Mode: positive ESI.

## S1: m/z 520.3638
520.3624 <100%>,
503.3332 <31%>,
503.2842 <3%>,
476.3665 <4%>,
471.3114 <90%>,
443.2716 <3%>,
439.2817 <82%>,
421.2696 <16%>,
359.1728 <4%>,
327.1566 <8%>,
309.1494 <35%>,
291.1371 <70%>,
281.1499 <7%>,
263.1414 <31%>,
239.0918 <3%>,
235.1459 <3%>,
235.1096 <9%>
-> Ion formula probably C30H50NO6+. (p = 0.53). Observed at 194 s.
Fragment ions: 520.3624: C30H50NO6+ (precursor); 471.3114: C29H43O5+; 439.2817: C28H39O4+; 263.1414: C19H19O+

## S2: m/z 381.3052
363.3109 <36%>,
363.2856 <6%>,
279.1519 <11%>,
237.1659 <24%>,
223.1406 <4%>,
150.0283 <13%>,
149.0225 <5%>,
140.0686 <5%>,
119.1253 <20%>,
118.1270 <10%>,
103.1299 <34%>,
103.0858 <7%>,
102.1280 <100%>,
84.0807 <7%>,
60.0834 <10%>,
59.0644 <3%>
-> Small ions: 103.0858 C4H11N2O+, 102.1280 C6H16N+, 84.0807 C5H10N+. Observed at 200 s.

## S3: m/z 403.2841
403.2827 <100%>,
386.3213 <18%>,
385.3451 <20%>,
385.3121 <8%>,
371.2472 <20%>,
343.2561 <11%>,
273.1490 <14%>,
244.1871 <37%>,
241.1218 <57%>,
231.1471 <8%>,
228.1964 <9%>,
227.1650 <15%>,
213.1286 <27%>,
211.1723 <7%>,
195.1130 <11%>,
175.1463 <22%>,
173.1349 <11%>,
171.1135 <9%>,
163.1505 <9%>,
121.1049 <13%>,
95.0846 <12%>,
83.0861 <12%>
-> Ion formula probably C25H39O4+. Observed at 200 s.

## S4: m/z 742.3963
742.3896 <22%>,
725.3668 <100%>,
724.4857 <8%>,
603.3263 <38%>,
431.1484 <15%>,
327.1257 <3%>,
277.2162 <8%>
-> Formula candidates: C44H57ClN3O5+ 0.08. Observed at 209 s.

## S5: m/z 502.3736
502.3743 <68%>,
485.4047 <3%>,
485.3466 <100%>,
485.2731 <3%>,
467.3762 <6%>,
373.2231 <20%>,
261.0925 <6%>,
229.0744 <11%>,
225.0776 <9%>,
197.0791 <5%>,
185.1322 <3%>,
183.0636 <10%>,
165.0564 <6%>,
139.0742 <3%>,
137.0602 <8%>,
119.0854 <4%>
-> Neutral losses: NH3 to 485.3466. Observed at 211 s.

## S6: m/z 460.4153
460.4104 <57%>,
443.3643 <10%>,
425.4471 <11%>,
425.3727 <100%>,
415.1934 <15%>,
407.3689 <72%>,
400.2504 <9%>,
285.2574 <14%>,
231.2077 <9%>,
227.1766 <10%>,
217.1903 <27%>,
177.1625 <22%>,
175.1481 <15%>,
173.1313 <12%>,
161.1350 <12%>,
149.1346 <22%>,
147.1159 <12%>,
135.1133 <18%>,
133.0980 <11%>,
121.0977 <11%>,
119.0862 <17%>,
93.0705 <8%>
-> Small ions: 119.0862 C9H11+, 93.0705 C7H9+. Observed at 216 s.

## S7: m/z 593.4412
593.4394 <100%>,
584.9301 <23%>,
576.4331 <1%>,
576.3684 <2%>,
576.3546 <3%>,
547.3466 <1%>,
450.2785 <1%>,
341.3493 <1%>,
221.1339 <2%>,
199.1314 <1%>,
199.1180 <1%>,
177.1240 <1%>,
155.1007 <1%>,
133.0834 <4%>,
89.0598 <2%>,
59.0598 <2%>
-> Small ions: 89.0598 C4H9O2+, 59.0598 C2H7N2+. Observed at 217 s.

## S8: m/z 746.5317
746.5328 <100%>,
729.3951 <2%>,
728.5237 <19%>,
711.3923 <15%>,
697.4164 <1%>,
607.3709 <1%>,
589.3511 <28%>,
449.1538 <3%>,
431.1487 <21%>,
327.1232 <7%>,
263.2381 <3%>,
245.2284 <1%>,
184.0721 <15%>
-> Likely the lipid PC 32:2;O (C40H76NO9P, [M+H]+). (p = 0.72). Observed at 222 s.
Fragment ions: 746.5328: C40H77NO9P+ (precursor); 728.5237: C40H75NO8P+; 589.3511: C30H54O9P+; 327.1232: C19H19O5+; 263.2381: C18H31O+; 184.0721: C5H15NO4P+

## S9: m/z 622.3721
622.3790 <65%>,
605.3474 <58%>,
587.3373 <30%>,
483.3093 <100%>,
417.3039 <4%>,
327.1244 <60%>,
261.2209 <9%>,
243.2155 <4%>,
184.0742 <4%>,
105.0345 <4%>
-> Ion formula probably C37H52NO7+. (p = 0.62). Observed at 230 s.
Fragment ions: 622.3790: C37H52NO7+ (precursor); 605.3474: C37H49O7+; 587.3373: C37H47O6+; 483.3093: C30H43O5+; 327.1244: C19H19O5+; 261.2209: C18H29O+; 105.0345: C7H5O+
Possible structures for C37H48O7 [M+NH4]+ (probability): CC1(C(=O)O)CCC2(C)CCC3(C)C(=CC(=O)C4C5(C)CCC(OC(=O)c6ccccc6)C(C)(C(=O)O)C5CCC43C)C2C1: 0.08; CC12CCC(C)(C(=O)O)C(OC(=O)c3ccccc3)C1C1=CC(=O)C3C4(C)CCCC(C)(C(=O)O)C4CCC3(C)C1(C)CC2: 0.03; none of these: 0.89

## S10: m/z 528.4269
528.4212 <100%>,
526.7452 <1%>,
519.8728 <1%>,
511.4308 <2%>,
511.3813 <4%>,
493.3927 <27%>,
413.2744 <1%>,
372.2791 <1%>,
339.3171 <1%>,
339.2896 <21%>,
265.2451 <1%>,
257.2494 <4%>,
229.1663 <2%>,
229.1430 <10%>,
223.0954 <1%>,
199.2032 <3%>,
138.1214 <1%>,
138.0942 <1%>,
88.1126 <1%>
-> Neutral losses: H2O + NH3 to 493.3927. Small ions: 88.1126 C5H14N+. Observed at 232 s.

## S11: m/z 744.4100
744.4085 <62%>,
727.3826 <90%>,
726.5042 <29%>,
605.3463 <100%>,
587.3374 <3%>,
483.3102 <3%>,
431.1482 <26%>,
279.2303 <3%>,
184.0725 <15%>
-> Neutral losses: NH3 to 727.3826. Formula candidates: C44H58NO9+ 0.44. Observed at 235 s.

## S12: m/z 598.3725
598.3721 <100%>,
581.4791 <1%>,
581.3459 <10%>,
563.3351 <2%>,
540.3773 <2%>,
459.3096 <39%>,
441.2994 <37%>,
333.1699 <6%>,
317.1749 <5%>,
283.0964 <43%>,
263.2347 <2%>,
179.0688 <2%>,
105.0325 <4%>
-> Ion formula probably C35H52NO7+. (p = 0.65). Observed at 238 s.
Fragment ions: 598.3721: C35H52NO7+ (precursor); 581.3459: C35H49O7+; 563.3351: C35H47O6+; 459.3096: C28H43O5+; 441.2994: C28H41O4+; 333.1699: C19H25O5+; 317.1749: C19H25O4+; 283.0964: C17H15O4+; 105.0325: C7H5O+

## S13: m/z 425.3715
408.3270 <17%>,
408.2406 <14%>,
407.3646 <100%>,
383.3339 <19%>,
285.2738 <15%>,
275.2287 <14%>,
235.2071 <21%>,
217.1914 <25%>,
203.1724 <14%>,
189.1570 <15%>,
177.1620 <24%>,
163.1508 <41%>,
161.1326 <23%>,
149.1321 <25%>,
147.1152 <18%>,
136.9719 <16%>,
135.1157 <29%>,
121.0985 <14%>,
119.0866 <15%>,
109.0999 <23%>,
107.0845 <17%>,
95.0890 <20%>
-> Small ions: 161.1326 C12H17+, 149.1321 C11H17+, 119.0866 C9H11+. Observed at 242 s.

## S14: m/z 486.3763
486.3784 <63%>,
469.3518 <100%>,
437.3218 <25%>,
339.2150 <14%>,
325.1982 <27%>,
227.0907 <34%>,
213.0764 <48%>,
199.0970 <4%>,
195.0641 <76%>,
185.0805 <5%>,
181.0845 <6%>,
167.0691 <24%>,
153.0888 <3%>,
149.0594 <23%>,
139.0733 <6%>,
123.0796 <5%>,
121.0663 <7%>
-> Neutral losses: NH3 to 469.3518. Observed at 254 s.

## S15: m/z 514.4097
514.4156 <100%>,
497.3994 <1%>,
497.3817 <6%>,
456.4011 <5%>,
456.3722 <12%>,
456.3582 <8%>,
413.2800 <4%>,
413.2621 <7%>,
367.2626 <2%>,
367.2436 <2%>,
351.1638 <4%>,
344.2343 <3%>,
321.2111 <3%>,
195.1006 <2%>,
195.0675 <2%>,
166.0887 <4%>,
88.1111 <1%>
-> Neutral losses: NH3 to 497.3817. Small ions: 88.1111 C5H14N+. Observed at 262 s.

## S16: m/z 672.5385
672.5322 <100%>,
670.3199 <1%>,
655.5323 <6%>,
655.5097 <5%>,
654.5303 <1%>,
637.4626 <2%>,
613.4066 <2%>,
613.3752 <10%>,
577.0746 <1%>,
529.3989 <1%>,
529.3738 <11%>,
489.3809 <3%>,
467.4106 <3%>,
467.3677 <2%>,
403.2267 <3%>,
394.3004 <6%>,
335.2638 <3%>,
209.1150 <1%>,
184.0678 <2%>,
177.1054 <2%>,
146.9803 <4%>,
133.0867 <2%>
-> Small ions: 133.0867 C6H13O3+. Observed at 266 s.

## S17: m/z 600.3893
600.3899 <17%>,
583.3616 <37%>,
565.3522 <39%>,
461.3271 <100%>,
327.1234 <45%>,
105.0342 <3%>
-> Ion formula probably C35H54NO7+. (p = 0.50). Observed at 285 s.
Fragment ions: 600.3899: C35H54NO7+ (precursor); 583.3616: C35H51O7+; 565.3522: C35H49O6+; 461.3271: C28H45O5+; 327.1234: C19H19O5+

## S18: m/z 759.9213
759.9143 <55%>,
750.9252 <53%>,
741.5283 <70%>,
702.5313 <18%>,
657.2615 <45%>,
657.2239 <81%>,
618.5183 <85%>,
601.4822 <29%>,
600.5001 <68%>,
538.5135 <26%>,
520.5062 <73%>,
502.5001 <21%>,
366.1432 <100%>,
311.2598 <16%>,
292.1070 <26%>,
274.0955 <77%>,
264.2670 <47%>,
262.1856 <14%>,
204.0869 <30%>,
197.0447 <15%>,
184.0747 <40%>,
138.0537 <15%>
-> Unknown. Observed at 293 s.

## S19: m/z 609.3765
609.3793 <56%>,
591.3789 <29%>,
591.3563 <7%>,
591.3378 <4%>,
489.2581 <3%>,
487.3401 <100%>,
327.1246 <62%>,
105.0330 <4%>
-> Formula candidates: C37H53O7+ 0.22. Observed at 295 s.

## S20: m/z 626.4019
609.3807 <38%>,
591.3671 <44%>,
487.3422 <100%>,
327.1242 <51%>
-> Neutral losses: H2O + NH3 to 591.3671. Formula candidates: C30H61NO10P+ 0.25. Observed at 295 s.

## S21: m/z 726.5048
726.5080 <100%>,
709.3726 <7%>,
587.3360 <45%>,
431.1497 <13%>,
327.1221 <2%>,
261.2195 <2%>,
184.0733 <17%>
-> Ion formula probably C40H73NO8P+. Observed at 298 s.

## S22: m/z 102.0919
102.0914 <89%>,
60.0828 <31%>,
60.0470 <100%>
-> Ion formula probably C5H12NO+. Observed at 300 s.

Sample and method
Source: Homo sapiens
Material: cultured hepatoma cells
Method: positive mode QTOF lipidomics
Treatment: oleic acid 200 uM
Genotype: non-targeting shRNA control
Strain: HuH-7 Lok
Medium: delipidated serum DMEM
Time: 24 h
Data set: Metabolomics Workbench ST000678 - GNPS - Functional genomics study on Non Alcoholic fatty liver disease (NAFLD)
Tags: Metabolomics Workbench, ST000678, MS analysis
